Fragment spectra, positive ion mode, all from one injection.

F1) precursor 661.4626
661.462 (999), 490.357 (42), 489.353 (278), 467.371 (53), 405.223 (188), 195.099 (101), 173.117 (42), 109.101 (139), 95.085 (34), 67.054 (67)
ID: Tentative composition C37H66NaO8+. RT = 9.9 min

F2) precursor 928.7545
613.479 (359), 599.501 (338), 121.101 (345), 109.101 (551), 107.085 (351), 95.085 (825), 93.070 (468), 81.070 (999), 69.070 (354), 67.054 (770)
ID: Tentative composition C57H102NO8+. RT = 9.9 min

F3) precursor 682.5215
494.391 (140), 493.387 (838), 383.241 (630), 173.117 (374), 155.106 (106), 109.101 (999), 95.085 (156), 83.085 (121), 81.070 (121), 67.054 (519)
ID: Tentative composition C39H72NO8+. RT = 9.9 min

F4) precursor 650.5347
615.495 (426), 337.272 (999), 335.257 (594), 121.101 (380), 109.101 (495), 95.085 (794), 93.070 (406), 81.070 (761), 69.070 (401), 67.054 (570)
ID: Tentative composition C39H72NO6+. RT = 9.9 min

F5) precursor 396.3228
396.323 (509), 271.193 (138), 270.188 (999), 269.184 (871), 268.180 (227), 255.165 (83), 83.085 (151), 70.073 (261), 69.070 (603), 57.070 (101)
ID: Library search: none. No formula scored well. By mass alone: 83.085 C6H11+, 69.070 C5H9+, 57.070 C4H9+. RT = 9.9 min

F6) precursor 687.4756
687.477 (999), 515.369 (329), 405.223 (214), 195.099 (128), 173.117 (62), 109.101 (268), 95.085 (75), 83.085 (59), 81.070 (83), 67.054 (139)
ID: Tentative composition C39H68NaO8+. RT = 9.9 min

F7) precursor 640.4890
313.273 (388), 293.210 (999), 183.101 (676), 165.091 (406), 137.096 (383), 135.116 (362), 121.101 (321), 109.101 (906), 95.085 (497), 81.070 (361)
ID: Tentative composition C38H67NNaO5+. This ion alone may not settle the call. Estimated probability 0.63. RT = 10.0 min

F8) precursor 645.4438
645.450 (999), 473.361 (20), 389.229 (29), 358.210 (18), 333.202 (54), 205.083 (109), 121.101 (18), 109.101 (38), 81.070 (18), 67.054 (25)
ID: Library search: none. Candidate ion formulas, none certain: C33H67NaO8P+ (97% of fragment height). By mass alone: 109.101 C8H13+, 81.070 C6H9+, 67.054 C5H7+. RT = 10.0 min

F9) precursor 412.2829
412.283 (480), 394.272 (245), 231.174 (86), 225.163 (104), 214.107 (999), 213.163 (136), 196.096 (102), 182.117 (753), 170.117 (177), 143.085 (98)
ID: Composition C26H38NO3+; not identified further. Class: Prenol lipids. Estimated probability 0.99. RT = 10.0 min

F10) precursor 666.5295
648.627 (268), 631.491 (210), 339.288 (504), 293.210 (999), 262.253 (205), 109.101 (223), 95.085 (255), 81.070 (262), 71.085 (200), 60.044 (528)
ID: Tentative composition C39H72NO7+. This scan alone may not settle the call. Estimated probability 0.66. RT = 10.0 min

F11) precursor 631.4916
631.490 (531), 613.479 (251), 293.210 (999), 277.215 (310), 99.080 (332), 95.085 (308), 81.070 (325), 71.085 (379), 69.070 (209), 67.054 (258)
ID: Tentative composition C39H67O6+. Estimated probability 0.86. RT = 10.0 min

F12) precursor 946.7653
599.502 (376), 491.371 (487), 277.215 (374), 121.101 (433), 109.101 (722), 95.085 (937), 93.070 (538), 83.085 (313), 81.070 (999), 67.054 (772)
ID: Tentative composition C57H104NO9+. RT = 10.0 min

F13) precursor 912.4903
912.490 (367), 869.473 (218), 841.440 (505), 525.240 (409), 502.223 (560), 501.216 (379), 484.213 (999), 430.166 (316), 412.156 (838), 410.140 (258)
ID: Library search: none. No formula scored well. RT = 10.0 min

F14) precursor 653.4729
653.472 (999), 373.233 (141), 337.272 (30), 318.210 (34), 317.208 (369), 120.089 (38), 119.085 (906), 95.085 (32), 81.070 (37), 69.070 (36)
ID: Likely formula C39H66O6 ([M+Na]+, ion C39H66NaO6+). Estimated probability 0.88. RT = 10.0 min

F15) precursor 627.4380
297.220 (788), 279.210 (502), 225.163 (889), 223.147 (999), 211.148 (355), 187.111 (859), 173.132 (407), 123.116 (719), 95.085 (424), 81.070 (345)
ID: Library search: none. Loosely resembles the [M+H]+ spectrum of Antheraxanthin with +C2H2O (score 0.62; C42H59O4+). Candidate ion formulas, none certain: C42H59O4+ (100% of fragment height). Top candidate: [M+H]+ of C42H58O4. By mass alone: 173.132 C13H17+, 123.116 C9H15+, 95.085 C7H11+. RT = 10.0 min

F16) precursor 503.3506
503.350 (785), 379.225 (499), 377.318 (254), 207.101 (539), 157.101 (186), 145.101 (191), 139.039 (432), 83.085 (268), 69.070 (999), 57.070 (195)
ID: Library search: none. Candidate ion formulas, none certain: C34H47O3+ (100% of fragment height). By mass alone: 139.039 C7H7O3+, 83.085 C6H11+, 69.070 C5H9+. RT = 10.0 min

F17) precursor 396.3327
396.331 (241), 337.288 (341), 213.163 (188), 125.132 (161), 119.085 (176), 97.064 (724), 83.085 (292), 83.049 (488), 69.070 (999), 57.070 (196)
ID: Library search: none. No formula scored well. By mass alone: 97.064 C6H9O+, 83.049 C5H7O+, 69.070 C5H9+. RT = 10.1 min

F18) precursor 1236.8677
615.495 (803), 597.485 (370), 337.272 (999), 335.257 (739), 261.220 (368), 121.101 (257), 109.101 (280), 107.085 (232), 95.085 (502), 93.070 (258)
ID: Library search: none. No formula scored well. By mass alone: 109.101 C8H13+, 95.085 C7H11+, 93.070 C7H9+. RT = 10.1 min

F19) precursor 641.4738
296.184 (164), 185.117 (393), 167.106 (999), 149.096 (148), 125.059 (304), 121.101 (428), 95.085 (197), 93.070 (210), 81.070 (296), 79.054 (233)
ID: Tentative composition C40H65O6+. This ion alone may not settle the call. Estimated probability 0.56. RT = 10.1 min

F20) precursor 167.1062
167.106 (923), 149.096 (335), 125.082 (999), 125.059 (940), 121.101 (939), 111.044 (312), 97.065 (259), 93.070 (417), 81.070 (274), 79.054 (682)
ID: Likely formula C10H14O2 ([M+H]+, ion C10H15O2+). Estimated probability 0.74. RT = 10.1 min.
Candidates for C10H14O2 [M+H]+, with the chance of each: Perillic acid, C=C(C)C1CC=C(C(=O)O)CC1: 0.09 | 6-Pentyl-2H-pyran-2-one, CCCCCc1cccc(=O)o1: 0.05 | Nepetalactone, CC1=COC(=O)C2C(C)CCC12: 0.05 | something else: 0.81

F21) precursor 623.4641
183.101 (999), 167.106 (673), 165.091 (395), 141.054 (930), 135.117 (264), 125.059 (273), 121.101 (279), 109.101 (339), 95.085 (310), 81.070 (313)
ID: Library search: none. Candidate ion formulas, none certain: C40H63O5+ (100% of fragment height). Top candidate: [M+H]+ of C40H62O5. By mass alone: 167.106 C10H15O2+, 165.091 C10H13O2+, 141.054 C7H9O3+. RT = 10.1 min

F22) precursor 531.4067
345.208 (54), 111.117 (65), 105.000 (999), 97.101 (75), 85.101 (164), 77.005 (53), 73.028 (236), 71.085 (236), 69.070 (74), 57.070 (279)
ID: Likely CCCCCCCCCCCCOC(=O)CCSCCC(=O)OCCCCCCC(O)CCCCC or a close isomer (C30H58O5S, [M+H]+). Estimated probability 0.87. RT = 10.1 min.
Candidates for C30H58O5S [M+H]+, with the chance of each: Didodecyl 3,3'-sulphinylbispropionate, CCCCCCCCCCCCOC(=O)CC[S+]([O-])CCC(=O)OCCCCCCCCCCCC: 0.30 | CCCCCCCCCCCCOC(=O)CCSCCC(=O)OCCCCCCC(O)CCCCC: 0.05 | CCCCCCCCCCCCOC(=O)CCSCC(O)C(=O)OCCCCCCCCCCCC: 0.04 | CC(C)CCCCCCCCCOC(=O)CC[S+]([O-])CCC(=O)OCCCCCCCCCC(C)C (in silico): 0.03 | CCCCCCCCCCCCOC(=O)CCSCCC(=O)OCCCCCCCCCCCCO (in silico): 0.03 | something else: 0.55

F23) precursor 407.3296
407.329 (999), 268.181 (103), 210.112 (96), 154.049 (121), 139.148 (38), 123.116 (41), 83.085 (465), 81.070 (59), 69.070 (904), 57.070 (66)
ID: Tentative composition C29H43O+. Estimated probability 0.61. RT = 10.1 min.
Candidates, with the chance of each: CC(=CC(C)C1CCC2=C3C=CC4=CC(=O)CCC4(C)C3CCC21C)C(C)C(C)C as [M+H]+: 0.40 | stigmasta-4,6,8(14),22-tetraen-3-one, CCC(C=CC(C)C1CCC2=C3C=CC4=CC(=O)CCC4(C)C3CCC21C)C(C)C as [M+H]+: 0.05 | COC1C=C2C(=CCC3(C)C2CCC3C(C)C=CC(C)C(C)C)C2(C)CCC(O)CC12O as [M+H-2H2O]+: 0.04 | something else: 0.51

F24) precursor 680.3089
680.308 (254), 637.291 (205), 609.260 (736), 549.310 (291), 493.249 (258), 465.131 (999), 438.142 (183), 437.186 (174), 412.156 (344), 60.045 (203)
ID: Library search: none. No formula scored well. By mass alone: 60.045 C2H6NO+. RT = 10.1 min

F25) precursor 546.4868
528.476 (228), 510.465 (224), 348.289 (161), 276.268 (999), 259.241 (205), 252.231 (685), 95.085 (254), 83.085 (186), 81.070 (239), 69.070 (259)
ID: Tentatively the lipid Cer 35:3;O3 (C35H65NO4, [M+H-H2O]+). Estimated probability 0.75. RT = 10.1 min

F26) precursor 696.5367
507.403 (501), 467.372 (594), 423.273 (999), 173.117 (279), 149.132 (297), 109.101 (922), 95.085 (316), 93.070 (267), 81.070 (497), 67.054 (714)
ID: Tentative composition C40H74NO8+. RT = 10.2 min

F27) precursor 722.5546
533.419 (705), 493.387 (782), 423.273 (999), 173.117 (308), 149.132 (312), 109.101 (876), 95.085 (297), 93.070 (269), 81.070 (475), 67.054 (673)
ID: Tentative composition C42H76NO8+. RT = 10.2 min

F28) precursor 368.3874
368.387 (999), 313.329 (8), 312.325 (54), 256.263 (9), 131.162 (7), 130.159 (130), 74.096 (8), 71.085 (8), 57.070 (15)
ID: Tentatively N,N-dibutylhexadecanamide, CCCCCCCCCCCCCCCC(=O)N(CCCC)CCCC or a related isomer (C24H49NO, [M+H]+). Estimated probability 0.51. RT = 10.2 min.
Candidates for C24H49NO [M+H]+, with the chance of each: N,N-dibutylhexadecanamide, CCCCCCCCCCCCCCCC(=O)N(CCCC)CCCC: 0.51 | something else: 0.49

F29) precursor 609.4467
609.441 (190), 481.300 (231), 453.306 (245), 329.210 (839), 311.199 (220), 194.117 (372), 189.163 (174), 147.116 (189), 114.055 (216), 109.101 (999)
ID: Tentative composition C39H61O5+. This scan alone may not settle the call. Estimated probability 0.78. RT = 10.2 min

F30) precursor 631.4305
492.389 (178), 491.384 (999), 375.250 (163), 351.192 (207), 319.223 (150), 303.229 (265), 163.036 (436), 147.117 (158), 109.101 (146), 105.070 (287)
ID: Likely formula C39H60O5 ([M+Na]+, ion C39H60NaO5+). Estimated probability 0.77. RT = 10.2 min

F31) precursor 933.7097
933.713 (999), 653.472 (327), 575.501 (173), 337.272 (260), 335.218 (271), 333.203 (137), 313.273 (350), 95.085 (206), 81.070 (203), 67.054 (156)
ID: Tentative composition C57H98NaO8+. RT = 10.2 min

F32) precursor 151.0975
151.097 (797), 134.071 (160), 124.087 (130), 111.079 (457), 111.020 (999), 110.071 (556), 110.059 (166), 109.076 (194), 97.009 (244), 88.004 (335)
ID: Tentative composition C7H11N4+. RT = 10.3 min

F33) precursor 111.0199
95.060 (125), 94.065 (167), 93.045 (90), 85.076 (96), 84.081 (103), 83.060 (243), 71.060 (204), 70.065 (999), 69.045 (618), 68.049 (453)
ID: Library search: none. No formula scored well. RT = 10.3 min

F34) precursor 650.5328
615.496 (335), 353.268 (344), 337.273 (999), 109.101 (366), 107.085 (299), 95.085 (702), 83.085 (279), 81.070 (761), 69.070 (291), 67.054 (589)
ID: Tentative composition C39H72NO6+. RT = 10.3 min

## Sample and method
Organism or sample type: Alternaria
MS platform: Q Exactive
Extract: ethyl acetate
Material: fungal culture extract
Method: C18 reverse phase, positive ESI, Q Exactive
Time: 3 weeks
Study: Chemical and Genetic Fungal Diversity
Tags: LCMS, ALTERNARIA
